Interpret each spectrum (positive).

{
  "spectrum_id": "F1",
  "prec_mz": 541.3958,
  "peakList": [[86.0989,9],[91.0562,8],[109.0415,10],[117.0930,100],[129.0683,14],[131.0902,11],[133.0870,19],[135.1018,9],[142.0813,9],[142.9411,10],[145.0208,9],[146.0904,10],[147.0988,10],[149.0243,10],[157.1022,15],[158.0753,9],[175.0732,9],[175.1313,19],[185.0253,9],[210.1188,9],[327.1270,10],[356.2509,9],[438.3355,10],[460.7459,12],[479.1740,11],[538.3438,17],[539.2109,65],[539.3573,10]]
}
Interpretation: Ion formula C27H57O10+; adduct and structure open. This scan alone may not settle the call. Some main peaks are unassigned, so the spectrum may be mixed. Retention time: 3.4 min.

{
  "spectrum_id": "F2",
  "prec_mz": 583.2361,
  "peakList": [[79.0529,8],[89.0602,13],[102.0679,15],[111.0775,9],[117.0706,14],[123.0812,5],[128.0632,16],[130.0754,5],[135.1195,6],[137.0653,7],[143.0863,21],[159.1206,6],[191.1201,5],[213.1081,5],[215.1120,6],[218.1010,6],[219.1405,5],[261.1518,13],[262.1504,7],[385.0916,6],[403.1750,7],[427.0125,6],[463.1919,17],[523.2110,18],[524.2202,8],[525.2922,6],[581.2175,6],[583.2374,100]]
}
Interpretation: Small ions: 143.0863 C11H11+, 123.0812 C8H11O+, 117.0706 C9H9+, 89.0602 C4H9O2+. Possible markers: 89.0602 (polyethylene glycol unit). Retention time: 3.3 min.

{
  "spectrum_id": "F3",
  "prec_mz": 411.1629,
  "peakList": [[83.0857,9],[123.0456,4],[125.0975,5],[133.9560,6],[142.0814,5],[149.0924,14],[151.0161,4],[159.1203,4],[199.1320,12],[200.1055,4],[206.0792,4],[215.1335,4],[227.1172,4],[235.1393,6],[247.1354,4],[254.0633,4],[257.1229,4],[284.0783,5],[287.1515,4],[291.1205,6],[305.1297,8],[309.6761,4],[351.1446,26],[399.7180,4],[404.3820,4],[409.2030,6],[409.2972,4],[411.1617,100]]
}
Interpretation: Small ions: 149.0924 C5H13N2O3+, 83.0857 C6H11+. Retention time: 3.0 min.

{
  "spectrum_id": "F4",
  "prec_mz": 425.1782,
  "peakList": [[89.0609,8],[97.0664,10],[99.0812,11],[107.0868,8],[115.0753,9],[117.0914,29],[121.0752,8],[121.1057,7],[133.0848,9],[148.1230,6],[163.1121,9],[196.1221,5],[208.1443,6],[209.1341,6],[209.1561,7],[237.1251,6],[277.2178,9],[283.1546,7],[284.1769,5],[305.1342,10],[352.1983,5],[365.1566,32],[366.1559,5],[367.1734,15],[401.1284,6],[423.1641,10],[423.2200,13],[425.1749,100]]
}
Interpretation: Mass differences fit C2H4O2 to 365.1566. Small ions: 163.1121 C11H15O+, 117.0914 C6H13O2+, 115.0753 C6H11O2+, 99.0812 C6H11O+. Retention time: 3.1 min.

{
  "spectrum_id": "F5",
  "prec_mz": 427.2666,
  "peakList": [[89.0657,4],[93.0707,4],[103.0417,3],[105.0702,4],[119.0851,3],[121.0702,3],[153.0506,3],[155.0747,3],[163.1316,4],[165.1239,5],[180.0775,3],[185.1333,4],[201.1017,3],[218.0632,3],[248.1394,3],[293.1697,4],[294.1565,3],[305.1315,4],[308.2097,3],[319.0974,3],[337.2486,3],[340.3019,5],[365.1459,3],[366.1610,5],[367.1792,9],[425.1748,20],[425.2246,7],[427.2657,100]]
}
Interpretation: Small ions: 165.1239 C6H17N2O3+, 105.0702 C8H9+. Retention time: 3.1 min.

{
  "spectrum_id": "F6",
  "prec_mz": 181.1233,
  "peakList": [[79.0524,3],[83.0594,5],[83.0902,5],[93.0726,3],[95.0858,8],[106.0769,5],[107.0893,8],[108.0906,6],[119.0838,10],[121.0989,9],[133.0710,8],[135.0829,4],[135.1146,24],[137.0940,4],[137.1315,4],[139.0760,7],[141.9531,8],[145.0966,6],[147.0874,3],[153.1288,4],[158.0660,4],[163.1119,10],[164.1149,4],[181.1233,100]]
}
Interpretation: Mass differences fit H2O to 163.1119, CO to 153.1288, C3H6 to 139.0760. Small ions: 163.1119 C11H15O+, 139.0760 C8H11O2+, 95.0858 C7H11+. Retention time: 3.1 min.

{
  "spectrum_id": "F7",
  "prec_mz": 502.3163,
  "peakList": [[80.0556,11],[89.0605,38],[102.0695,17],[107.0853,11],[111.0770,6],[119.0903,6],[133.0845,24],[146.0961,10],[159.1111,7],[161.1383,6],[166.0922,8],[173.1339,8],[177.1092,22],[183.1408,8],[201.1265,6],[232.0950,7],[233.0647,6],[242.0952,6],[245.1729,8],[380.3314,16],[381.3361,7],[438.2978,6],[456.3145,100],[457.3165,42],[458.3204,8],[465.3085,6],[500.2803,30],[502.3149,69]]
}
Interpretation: Ion formula probably C29H44NO6+. Retention time: 3.0 min.

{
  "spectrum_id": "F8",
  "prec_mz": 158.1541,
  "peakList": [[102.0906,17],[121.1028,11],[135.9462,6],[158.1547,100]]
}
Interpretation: Likely formula C9H19NO ([M+H]+, ion C9H20NO+). (p = 0.77). Retention time: 3.2 min.
Peak formulas, by exact mass: 158.1547 = C9H20NO+ (precursor); 102.0906 = C5H12NO+ loss of C4H8

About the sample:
Sample origin: Homo sapiens
Acquired on: maXis
Study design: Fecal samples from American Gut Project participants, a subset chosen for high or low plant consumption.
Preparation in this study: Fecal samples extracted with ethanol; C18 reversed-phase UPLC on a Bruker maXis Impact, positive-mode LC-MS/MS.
Run details: extract: ethanol; material: feces; method: C18 RP-UPLC, Bruker maXis Impact, positive mode
Study: AGP high/low plant consumption subset
